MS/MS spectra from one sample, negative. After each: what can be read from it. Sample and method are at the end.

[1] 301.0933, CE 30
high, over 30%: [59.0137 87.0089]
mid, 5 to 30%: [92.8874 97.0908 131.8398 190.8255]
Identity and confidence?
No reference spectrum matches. Formula candidates: C13H17O8- (49% of fragment height). RT = 6.3 min

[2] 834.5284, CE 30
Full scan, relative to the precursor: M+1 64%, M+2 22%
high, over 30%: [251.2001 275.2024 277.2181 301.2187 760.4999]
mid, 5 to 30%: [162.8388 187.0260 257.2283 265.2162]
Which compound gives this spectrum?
The ion is C46H77NO10P-. RT = 6.4 min

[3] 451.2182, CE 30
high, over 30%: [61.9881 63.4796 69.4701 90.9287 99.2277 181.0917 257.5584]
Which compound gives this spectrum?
Tentative composition C20H35O11-. This ion alone may not settle the call. Some main peaks are unassigned, so the spectrum may be mixed. The spectrum may be mixed. RT = 7.1 min

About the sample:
Species: Caenorhabditis elegans
Acquired on: Thermo Orbitrap ID-X Tribrid
Preparation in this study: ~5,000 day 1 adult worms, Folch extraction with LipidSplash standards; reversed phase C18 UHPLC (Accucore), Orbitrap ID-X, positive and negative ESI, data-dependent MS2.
Method: negative mode lipidomics, C18
Time: day 1 adult
Material: whole worms (day 1 adults)
Genotype: osm-8(dr170) mutant
Medium: NGM plates with OP50, 51 mM NaCl
Dataset: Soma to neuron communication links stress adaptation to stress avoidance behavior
